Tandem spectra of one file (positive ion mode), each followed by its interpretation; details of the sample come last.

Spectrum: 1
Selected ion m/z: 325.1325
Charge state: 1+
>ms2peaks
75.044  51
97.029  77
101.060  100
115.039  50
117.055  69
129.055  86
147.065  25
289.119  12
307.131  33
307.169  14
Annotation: By mass alone: 147.065 C6H11O4+, 129.055 C6H9O3+, 117.055 C5H9O3+, 115.039 C5H7O3+, 101.060 C5H9O2+, 97.029 C5H5O2+, 75.044 C3H7O2+. Observed at 0.7 min.

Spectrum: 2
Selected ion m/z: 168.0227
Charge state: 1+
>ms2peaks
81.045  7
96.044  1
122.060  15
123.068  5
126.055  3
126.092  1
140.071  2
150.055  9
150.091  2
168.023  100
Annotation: By mass alone: 81.045 C4H5N2+. Observed at 2.0 min.

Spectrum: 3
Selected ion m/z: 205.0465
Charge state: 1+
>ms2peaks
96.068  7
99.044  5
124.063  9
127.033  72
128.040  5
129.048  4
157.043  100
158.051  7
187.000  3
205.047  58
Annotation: Ranked ion formulas (unconfirmed): C7H13N2OS2+ 0.56. If C7H13N2OS2+: fragments: 157.043 C6H9N2OS+, 127.033 C5H7N2S+. Neutral losses: CH4S to 157.043. Observed at 2.0 min.

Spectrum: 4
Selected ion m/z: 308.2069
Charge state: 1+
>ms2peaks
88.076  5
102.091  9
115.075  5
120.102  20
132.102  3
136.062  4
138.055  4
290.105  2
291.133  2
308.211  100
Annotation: Ranked ion formulas (unconfirmed): C14H30NO6+ 0.67. By mass alone: 132.102 C6H14NO2+, 120.102 C5H14NO2+, 115.075 C6H11O2+, 102.091 C5H12NO+, 88.076 C4H10NO+. Observed at 2.1 min.

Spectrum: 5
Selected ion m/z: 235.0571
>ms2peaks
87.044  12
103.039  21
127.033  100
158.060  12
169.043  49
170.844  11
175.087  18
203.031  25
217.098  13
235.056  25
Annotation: Ranked ion formulas (unconfirmed): C8H15N2O2S2+ 0.62. If right, neutral C8H14N2O2S2, [M+H]+. If C8H15N2O2S2+: fragment formulas: 203.031 C7H11N2OS2+, 169.043 C7H9N2OS+, 127.033 C5H7N2S+, 87.044 C4H7O2+. Neutral losses: CH4O to 203.031. Observed at 2.6 min.

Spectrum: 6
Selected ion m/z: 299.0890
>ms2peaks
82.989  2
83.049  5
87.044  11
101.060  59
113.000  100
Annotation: Ranked ion formulas (unconfirmed): C10H20O8P+ 0.57; C15H16NaO5+ 0.33. If right, neutral C10H19O8P, [M+H]+. If C10H20O8P+: assigned ions: 113.000 CH6O4P+, 101.060 C5H9O2+, 87.044 C4H7O2+, 83.049 C5H7O+. Observed at 3.0 min.

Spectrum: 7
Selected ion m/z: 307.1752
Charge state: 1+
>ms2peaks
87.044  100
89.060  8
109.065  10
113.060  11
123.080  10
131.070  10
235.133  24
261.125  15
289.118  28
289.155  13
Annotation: Ranked ion formulas (unconfirmed): C14H27O7+ 0.56. If right, neutral C14H26O7, [M+H]+. If C14H27O7+: fragment formulas: 235.133 C14H19O3+, 131.070 C6H11O3+, 123.080 C8H11O+, 113.060 C6H9O2+, 109.065 C7H9O+, 89.060 C4H9O2+, 87.044 C4H7O2+. Observed at 3.1 min.

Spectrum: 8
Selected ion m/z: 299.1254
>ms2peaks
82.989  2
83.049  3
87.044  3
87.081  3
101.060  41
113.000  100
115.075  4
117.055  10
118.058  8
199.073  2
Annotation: Ranked ion formulas (unconfirmed): C11H24O7P+ 0.59; C16H20NaO4+ 0.22. If right, neutral C11H23O7P, [M+H]+. If C11H24O7P+: fragment formulas: 117.055 C5H9O3+, 113.000 CH6O4P+, 101.060 C5H9O2+. Observed at 3.5 min.

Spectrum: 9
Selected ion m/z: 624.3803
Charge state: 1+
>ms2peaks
87.044  100 <C4H7O2+>
89.060  46 <C4H9O2+>
95.049  6 <C6H7O+>
113.060  26 <C6H9O2+>
117.091  5 <C6H13O2+>
131.070  11 <C6H11O3+>
133.086  27 <C6H13O3+>
157.086  5 <C8H13O3+>
175.097  3
177.112  6 <C8H17O4+>
Annotation: Best ion formula, uncertain: C26H58NO15+. This ion alone may not settle the call. Estimated probability 0.78. Observed at 4.5 min.

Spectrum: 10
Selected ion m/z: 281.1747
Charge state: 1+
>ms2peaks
115.075  5 <C6H11O2+>
175.112  6 <C12H15O+>
193.122  5 <C12H17O2+ (C4H8O2 lost)>
203.107  4 <C13H15O2+ (C3H10O2 lost)>
217.122  5 <C14H17O2+ (C2H8O2 lost)>
235.082  7
245.117  4
263.078  11
263.128  4
281.175  100 <precursor>
Annotation: Ion formula C16H25O4+; adduct and structure open. Estimated probability 0.91. Observed at 4.9 min.

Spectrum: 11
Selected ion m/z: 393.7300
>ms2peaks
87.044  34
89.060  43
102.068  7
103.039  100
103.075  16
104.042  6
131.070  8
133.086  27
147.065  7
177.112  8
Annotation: By mass alone: 147.065 C6H11O4+, 133.086 C6H13O3+, 131.070 C6H11O3+, 103.075 C5H11O2+, 103.039 C4H7O3+, 89.060 C4H9O2+, 87.044 C4H7O2+. Observed at 5.2 min.

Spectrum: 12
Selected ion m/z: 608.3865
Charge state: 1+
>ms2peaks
87.044  100 <C4H7O2+>
89.060  51 <C4H9O2+>
95.049  6 <C6H7O+>
103.039  13 <C4H7O3+>
113.060  25 <C6H9O2+>
117.055  19 <C5H9O3+>
117.091  6 <C6H13O2+>
131.070  12 <C6H11O3+>
133.086  31 <C6H13O3+>
177.112  7 <C8H17O4+>
Annotation: Likely HO-PEG13-OH, OCCOCCOCCOCCOCCOCCOCCOCCOCCOCCOCCOCCOCCO (C26H54O14, [M+NH4]+). Estimated probability 0.79. Observed at 5.3 min.
Chance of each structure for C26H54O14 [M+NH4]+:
HO-PEG13-OH, OCCOCCOCCOCCOCCOCCOCCOCCOCCOCCOCCOCCOCCO 0.79
none of these 0.21

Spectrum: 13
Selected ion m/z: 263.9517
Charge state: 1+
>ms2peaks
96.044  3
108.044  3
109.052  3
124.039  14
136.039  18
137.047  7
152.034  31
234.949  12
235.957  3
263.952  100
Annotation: Unassigned. Observed at 5.8 min.

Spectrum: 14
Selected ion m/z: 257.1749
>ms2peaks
79.054  22 <C6H7+>
95.086  21 <C7H11+>
97.065  25 <C6H9O+>
119.086  23 <C9H11+>
140.016  38
142.032  24
175.148  21 <C13H19+ (CH6O4 lost)>
193.159  100 <C13H21O+ (CH2O2 + H2O lost)>
221.154  70 <C14H21O2+ (2 H2O lost)>
239.164  26 <C14H23O3+ (H2O lost)>
Annotation: C14H25O4+; most likely C14H24O4 as [M+H]+. No structure assigned. Estimated probability 0.80. Observed at 6.1 min.

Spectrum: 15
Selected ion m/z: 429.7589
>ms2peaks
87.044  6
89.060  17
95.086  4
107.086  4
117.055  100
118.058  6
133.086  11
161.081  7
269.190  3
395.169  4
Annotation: By mass alone: 161.081 C7H13O4+, 133.086 C6H13O3+, 117.055 C5H9O3+, 89.060 C4H9O2+, 87.044 C4H7O2+. Observed at 6.5 min.

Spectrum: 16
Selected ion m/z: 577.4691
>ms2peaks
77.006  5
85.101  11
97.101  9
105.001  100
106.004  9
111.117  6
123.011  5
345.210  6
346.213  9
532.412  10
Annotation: Best ion formula, uncertain: C32H66NO5S+. What was isolated is the M+1 isotope of that ion. Estimated probability 0.57. Observed at 11.4 min.

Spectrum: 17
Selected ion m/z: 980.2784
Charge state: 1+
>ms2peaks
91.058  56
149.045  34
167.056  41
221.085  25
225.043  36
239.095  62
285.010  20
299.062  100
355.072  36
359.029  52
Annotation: Reads as siloxane background ion. Estimated probability 0.95. Observed at 12.6 min.

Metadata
Source given for the study: environmental samples
Instrument: Q Exactive
Study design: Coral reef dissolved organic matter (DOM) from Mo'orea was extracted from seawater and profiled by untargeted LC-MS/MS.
Setting: coral reef, Mo'orea
Method: Q Exactive LC-MS/MS, PPL extract
Material: seawater DOM (PPL extract)
Project: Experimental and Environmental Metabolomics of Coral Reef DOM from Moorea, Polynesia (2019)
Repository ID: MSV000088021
